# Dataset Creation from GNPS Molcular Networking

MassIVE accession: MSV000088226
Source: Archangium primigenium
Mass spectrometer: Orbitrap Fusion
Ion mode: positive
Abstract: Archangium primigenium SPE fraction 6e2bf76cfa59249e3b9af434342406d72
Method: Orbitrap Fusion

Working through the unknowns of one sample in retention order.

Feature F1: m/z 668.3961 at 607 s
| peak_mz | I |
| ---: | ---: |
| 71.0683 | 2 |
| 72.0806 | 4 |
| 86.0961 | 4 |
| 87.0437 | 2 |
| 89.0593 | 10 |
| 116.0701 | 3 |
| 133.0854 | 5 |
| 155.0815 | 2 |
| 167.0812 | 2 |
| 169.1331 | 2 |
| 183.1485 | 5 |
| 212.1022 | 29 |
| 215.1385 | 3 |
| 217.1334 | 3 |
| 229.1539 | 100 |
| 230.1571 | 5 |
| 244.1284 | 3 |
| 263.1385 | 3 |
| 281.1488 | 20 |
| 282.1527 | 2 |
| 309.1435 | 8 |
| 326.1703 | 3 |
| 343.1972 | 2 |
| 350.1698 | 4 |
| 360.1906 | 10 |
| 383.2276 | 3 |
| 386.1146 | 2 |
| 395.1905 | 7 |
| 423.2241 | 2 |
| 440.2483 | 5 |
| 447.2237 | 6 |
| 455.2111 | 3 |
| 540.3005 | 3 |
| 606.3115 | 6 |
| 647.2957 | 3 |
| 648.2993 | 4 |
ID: Tentative composition C31H54N7O9+. Estimated probability 0.77.
Annotated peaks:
183.1485 = C10H19N2O+
212.1022 = C9H14N3O3+
229.1539 = C11H21N2O3+
281.1488 = C14H21N2O4+
309.1435 = C15H21N2O5+
350.1698 = C17H24N3O5+
360.1906 = C19H26N3O4+
395.1905 = C18H27N4O6+
440.2483 = C20H34N5O6+

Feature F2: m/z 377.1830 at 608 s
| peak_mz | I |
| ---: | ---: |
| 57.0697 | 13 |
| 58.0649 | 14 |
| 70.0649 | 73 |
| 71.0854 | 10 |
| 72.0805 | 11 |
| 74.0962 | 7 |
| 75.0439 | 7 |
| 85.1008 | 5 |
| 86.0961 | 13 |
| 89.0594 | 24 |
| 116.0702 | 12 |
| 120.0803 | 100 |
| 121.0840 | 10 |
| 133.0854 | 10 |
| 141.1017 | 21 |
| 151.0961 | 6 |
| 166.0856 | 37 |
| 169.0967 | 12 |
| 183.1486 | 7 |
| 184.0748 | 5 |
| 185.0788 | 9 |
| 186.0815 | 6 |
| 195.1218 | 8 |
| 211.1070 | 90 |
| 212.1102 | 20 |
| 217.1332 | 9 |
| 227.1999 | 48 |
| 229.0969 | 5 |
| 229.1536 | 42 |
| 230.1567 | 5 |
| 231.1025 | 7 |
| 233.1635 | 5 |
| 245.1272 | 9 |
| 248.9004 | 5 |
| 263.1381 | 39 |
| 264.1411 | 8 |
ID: Low-mass fragments fit 169.0967 C8H13N2O2+, 166.0856 C9H12NO2+, 151.0961 C6H15O4+, 141.1017 C7H13N2O+, 133.0854 C6H13O3+, 120.0803 C8H10N+, 116.0702 C5H10NO2+, 89.0594 C4H9O2+, 86.0961 C5H12N+, 85.1008 C6H13+, 75.0439 C3H7O2+, 74.0962 C4H12N+, 72.0805 C4H10N+, 71.0854 C5H11+, 70.0649 C4H8N+, 58.0649 C3H8N+, 57.0697 C4H9+. Possible markers: 120.0803 (phenylalanine immonium), 89.0594 (polyethylene glycol unit), 70.0649 (proline immonium).

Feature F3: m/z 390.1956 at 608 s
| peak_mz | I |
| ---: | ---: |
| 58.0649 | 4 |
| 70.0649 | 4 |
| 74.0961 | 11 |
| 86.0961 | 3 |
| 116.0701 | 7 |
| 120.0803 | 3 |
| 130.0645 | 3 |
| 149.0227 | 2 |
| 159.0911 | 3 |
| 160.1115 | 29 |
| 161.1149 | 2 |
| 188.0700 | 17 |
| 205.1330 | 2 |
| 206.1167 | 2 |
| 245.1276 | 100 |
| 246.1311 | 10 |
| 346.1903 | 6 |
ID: Low-mass fragments fit 160.1115 C11H14N+, 116.0701 C5H10NO2+, 74.0961 C4H12N+.

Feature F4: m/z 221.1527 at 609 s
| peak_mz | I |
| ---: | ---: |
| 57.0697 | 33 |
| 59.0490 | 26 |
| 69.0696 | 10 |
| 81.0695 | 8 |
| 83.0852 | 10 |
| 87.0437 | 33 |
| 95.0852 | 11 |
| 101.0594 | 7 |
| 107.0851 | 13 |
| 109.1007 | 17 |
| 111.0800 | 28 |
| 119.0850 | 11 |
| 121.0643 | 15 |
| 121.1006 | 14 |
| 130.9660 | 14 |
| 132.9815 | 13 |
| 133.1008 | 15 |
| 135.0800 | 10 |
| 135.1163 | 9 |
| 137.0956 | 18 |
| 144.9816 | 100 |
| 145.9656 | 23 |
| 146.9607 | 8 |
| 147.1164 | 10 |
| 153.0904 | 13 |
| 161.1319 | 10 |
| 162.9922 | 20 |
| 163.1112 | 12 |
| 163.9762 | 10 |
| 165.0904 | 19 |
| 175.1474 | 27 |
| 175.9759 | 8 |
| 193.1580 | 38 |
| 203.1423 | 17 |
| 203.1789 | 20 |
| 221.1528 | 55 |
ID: Likely formula C14H20O2 ([M+H]+, ion C14H21O2+). Estimated probability 0.90.
Annotated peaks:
57.0697 = C4H9+
59.0490 = C3H7O+
69.0696 = C5H9+
81.0695 = C6H9+
83.0852 = C6H11+
87.0437 = C4H7O2+
95.0852 = C7H11+
101.0594 = C5H9O2+
107.0851 = C8H11+
109.1007 = C8H13+
111.0800 = C7H11O+
119.0850 = C9H11+
121.0643 = C8H9O+
121.1006 = C9H13+
133.1008 = C10H13+ loss of C4H8O2
135.0800 = C9H11O+ loss of C5H10O
135.1163 = C10H15+ loss of C4H6O2
137.0956 = C9H13O+ loss of C5H8O
147.1164 = C11H15+ loss of C3H6O2
153.0904 = C9H13O2+ loss of C5H8
161.1319 = C12H17+ loss of C2H4O2
163.1112 = C11H15O+ loss of C3H6O
165.0904 = C10H13O2+ loss of C4H8
175.1474 = C13H19+ loss of CH2O2
193.1580 = C13H21O+ loss of CO
203.1423 = C14H19O+ loss of H2O
221.1528 = precursor

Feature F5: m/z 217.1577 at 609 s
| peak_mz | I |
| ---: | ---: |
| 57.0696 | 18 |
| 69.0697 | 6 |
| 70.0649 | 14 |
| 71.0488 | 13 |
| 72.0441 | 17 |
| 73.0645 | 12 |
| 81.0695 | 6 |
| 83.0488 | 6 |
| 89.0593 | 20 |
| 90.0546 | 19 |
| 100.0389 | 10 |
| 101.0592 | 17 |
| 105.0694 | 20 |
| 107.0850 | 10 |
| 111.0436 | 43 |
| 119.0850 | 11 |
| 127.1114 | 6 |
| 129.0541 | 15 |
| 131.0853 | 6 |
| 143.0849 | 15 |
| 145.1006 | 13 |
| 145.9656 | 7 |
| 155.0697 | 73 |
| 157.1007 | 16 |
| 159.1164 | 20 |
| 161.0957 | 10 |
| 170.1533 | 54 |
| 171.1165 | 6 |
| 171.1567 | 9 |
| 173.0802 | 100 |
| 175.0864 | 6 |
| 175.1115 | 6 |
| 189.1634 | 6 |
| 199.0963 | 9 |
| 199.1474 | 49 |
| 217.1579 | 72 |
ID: Precursor loses H2O to 199.1474, C4H8 to 161.0957. Low-mass fragments fit 171.1165 C13H15+, 159.1164 C12H15+, 157.1007 C12H13+, 145.1006 C11H13+, 143.0849 C11H11+, 131.0853 C10H11+, 127.1114 C8H15O+, 119.0850 C9H11+, 107.0850 C8H11+, 105.0694 C8H9+, 83.0488 C5H7O+, 81.0695 C6H9+, 73.0645 C4H9O+, 71.0488 C4H7O+, 69.0697 C5H9+, 57.0696 C4H9+.

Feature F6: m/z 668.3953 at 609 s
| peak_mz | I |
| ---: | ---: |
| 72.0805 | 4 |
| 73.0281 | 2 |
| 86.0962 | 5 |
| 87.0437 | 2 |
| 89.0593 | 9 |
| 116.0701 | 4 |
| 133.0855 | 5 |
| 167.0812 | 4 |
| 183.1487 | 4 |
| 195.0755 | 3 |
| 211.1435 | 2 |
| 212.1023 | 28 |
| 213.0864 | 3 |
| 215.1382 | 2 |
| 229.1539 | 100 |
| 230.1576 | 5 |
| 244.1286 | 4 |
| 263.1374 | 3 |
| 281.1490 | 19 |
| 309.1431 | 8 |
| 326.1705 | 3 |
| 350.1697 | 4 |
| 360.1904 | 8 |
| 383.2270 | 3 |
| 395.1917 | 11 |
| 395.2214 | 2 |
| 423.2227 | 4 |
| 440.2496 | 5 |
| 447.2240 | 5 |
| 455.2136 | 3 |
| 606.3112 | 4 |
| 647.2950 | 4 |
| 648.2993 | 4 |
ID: Tentative composition C31H54N7O9+. Estimated probability 0.77.
Annotated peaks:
86.0962 = C5H12N+
167.0812 = C8H11N2O2+
212.1023 = C9H14N3O3+
229.1539 = C11H21N2O3+
309.1431 = C15H21N2O5+
360.1904 = C19H26N3O4+
395.1917 = C18H27N4O6+
440.2496 = C20H34N5O6+

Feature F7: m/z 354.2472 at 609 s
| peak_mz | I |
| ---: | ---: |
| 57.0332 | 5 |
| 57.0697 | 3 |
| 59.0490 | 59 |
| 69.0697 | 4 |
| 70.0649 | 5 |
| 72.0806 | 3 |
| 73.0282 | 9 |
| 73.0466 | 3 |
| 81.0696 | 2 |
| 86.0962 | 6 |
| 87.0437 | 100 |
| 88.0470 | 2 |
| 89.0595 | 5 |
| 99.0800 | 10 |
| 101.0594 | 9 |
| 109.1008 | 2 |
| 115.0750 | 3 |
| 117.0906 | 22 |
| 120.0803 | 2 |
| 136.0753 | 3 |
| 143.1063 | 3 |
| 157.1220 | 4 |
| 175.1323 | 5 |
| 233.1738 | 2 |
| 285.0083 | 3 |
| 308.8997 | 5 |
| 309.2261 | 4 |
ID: Tentative composition C16H36NO7+. Estimated probability 0.83.
Annotated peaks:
57.0332 = C3H5O+
59.0490 = C3H7O+
69.0697 = C5H9+
73.0282 = C3H5O2+
87.0437 = C4H7O2+
89.0595 = C4H9O2+
99.0800 = C6H11O+
101.0594 = C5H9O2+
117.0906 = C6H13O2+
157.1220 = C9H17O2+
175.1323 = C9H19O3+
309.2261 = C15H33O6+ loss of CH3NO

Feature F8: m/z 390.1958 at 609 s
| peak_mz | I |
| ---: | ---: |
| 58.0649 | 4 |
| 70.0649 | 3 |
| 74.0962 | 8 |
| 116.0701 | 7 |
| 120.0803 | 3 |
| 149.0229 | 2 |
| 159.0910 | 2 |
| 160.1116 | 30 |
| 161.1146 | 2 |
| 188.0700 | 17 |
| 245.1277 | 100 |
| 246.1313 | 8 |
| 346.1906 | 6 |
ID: Low-mass fragments fit 160.1116 C11H14N+, 116.0701 C5H10NO2+, 74.0962 C4H12N+.

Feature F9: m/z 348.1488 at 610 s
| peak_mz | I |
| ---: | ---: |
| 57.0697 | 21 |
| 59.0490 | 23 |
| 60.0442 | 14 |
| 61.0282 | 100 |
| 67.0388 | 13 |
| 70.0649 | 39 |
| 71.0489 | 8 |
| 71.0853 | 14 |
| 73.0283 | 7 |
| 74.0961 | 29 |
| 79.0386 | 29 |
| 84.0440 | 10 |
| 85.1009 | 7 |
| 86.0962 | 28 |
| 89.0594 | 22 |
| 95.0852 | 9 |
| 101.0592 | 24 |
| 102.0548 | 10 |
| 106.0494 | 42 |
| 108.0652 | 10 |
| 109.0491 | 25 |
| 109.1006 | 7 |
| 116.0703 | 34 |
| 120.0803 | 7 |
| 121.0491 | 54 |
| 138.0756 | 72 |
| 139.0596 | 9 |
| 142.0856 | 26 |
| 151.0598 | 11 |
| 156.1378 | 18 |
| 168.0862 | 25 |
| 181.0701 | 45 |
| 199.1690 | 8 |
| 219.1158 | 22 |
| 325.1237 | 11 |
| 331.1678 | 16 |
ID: Precursor loses C6H12O6 to 168.0862. Tentative formulas, best first: C11H26NO11+ (92% of fragment height). Under C11H26NO11+: peaks explained: 181.0701 C6H13O6+, 168.0862 C5H14NO5+, 156.1378 C9H18NO+, 151.0598 C5H11O5+, 139.0596 C4H11O5+, 121.0491 C4H9O4+, 109.1006 C8H13+, 109.0491 C3H9O4+, 101.0592 C5H9O2+, 95.0852 C7H11+, 89.0594 C4H9O2+, 85.1009 C6H13+, 79.0386 C2H7O3+, 73.0283 C3H5O2+, 71.0853 C5H11+, 71.0489 C4H7O+, 61.0282 C2H5O2+, 59.0490 C3H7O+, 57.0697 C4H9+.

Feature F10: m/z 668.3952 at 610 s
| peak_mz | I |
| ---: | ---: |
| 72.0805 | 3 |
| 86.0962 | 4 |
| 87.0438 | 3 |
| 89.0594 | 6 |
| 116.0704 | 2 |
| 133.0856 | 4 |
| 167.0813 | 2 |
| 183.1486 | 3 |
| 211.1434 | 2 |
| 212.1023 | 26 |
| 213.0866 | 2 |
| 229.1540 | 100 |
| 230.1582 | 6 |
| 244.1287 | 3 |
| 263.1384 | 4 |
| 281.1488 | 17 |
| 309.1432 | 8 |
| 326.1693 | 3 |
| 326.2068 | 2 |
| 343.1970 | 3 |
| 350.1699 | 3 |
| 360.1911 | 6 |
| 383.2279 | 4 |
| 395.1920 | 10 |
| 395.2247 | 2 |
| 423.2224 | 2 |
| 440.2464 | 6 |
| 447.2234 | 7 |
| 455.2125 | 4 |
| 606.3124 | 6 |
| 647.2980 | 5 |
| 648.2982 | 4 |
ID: Tentative composition C31H54N7O9+. Estimated probability 0.77.
Annotated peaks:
86.0962 = C5H12N+
212.1023 = C9H14N3O3+
229.1540 = C11H21N2O3+
281.1488 = C14H21N2O4+
309.1432 = C15H21N2O5+
383.2279 = C18H31N4O5+
455.2125 = C20H31N4O8+

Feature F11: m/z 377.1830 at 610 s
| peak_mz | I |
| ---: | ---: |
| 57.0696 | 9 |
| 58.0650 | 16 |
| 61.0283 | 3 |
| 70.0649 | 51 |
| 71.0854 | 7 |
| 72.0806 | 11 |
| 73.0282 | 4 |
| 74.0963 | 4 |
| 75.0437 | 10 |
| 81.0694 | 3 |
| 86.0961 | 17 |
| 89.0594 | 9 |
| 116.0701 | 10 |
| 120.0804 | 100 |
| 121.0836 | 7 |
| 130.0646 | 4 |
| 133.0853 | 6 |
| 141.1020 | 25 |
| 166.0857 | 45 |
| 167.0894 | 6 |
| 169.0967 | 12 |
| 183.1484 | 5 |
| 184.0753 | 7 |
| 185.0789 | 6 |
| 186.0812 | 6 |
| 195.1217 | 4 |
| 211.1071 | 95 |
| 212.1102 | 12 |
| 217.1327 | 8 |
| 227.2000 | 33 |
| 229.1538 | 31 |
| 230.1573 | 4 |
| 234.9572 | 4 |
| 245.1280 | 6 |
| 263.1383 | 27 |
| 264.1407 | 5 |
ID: Low-mass fragments fit 169.0967 C8H13N2O2+, 166.0857 C9H12NO2+, 141.1020 C7H13N2O+, 133.0853 C6H13O3+, 120.0804 C8H10N+, 116.0701 C5H10NO2+, 89.0594 C4H9O2+, 86.0961 C5H12N+, 75.0437 C3H7O2+, 72.0806 C4H10N+, 71.0854 C5H11+, 70.0649 C4H8N+, 58.0650 C3H8N+, 57.0696 C4H9+. Possible markers: 120.0804 (phenylalanine immonium), 70.0649 (proline immonium).

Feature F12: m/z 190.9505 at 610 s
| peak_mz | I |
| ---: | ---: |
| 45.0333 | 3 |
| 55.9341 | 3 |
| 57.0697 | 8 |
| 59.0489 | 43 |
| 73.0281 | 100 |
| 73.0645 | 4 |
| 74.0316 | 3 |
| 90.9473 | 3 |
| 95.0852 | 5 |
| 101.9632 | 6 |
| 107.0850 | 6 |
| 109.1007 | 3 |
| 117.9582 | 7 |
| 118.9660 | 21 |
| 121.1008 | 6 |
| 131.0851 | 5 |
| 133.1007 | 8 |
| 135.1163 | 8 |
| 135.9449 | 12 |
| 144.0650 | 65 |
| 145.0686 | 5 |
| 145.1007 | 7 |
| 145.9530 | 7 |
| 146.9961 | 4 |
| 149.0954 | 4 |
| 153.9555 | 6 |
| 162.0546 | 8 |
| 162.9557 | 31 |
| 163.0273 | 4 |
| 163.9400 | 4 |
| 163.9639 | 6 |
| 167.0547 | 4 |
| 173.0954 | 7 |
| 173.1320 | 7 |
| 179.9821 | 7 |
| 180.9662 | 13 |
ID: Precursor loses CO to 162.9557.

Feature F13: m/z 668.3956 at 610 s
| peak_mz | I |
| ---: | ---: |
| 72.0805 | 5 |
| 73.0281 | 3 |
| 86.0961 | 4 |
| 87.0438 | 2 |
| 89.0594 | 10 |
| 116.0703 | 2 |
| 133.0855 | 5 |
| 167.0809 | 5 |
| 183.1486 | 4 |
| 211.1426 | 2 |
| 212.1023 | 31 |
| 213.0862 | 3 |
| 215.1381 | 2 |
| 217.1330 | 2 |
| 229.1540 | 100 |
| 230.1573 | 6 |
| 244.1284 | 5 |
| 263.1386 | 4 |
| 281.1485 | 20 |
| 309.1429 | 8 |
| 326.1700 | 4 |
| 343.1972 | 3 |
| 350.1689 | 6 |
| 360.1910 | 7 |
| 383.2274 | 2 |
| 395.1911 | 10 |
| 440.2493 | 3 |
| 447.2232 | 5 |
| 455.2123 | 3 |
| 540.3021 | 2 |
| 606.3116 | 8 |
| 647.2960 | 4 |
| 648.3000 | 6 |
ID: Tentative composition C31H54N7O9+. Estimated probability 0.77.
Annotated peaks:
72.0805 = C4H10N+
167.0809 = C8H11N2O2+
183.1486 = C10H19N2O+
212.1023 = C9H14N3O3+
229.1540 = C11H21N2O3+
244.1284 = C10H18N3O4+
281.1485 = C14H21N2O4+
309.1429 = C15H21N2O5+
350.1689 = C17H24N3O5+
395.1911 = C18H27N4O6+

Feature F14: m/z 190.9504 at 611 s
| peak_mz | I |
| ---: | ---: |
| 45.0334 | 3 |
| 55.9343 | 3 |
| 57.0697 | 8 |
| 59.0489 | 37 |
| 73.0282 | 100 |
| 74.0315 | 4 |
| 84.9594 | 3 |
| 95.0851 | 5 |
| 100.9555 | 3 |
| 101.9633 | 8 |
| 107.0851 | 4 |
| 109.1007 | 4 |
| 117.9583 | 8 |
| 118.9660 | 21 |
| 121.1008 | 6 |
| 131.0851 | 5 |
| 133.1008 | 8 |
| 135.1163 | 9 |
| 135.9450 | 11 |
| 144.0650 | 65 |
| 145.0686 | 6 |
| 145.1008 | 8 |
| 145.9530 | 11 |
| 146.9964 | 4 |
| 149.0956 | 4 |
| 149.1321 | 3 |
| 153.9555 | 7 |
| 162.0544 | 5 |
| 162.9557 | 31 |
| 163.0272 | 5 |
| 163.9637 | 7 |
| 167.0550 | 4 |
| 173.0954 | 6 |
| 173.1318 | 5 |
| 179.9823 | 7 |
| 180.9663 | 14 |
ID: Precursor loses CO to 162.9557.

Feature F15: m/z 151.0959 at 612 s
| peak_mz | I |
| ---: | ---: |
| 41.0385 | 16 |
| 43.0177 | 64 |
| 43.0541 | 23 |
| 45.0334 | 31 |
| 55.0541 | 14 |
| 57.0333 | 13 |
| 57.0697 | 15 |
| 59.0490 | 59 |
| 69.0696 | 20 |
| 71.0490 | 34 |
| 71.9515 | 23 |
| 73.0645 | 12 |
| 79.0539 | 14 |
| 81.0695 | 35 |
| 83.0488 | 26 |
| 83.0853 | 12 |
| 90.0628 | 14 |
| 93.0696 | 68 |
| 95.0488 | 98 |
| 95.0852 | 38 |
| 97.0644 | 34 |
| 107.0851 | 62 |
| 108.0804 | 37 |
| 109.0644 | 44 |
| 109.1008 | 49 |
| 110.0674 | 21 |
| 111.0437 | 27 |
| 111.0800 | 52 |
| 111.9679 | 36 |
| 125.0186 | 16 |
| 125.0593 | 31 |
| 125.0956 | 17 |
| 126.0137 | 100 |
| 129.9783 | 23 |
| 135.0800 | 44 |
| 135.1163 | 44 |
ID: Likely formula C6H14O4 ([M+H]+, ion C6H15O4+). Some main peaks are unassigned, so the spectrum may be mixed.

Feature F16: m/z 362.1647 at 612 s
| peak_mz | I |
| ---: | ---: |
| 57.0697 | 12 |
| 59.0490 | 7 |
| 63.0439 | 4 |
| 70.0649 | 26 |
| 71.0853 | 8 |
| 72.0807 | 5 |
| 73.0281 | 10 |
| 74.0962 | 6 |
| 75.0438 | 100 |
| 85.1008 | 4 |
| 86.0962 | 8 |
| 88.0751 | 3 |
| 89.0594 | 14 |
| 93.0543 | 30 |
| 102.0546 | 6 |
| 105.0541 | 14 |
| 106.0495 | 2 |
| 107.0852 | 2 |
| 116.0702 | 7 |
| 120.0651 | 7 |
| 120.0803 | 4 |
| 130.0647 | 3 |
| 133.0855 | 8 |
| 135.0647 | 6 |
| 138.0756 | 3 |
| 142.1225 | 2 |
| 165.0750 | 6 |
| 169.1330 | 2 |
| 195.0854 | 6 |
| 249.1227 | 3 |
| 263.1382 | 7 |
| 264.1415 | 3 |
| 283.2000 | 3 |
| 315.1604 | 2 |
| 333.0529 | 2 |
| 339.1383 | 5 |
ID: Tentative formulas, best first: C12H28NO11+ (96% of fragment height). Under C12H28NO11+: peaks explained: 195.0854 C7H15O6+, 165.0750 C6H13O5+, 135.0647 C5H11O4+, 133.0855 C6H13O3+, 105.0541 C4H9O3+, 93.0543 C3H9O3+, 89.0594 C4H9O2+, 75.0438 C3H7O2+, 73.0281 C3H5O2+, 71.0853 C5H11+, 59.0490 C3H7O+, 57.0697 C4H9+.
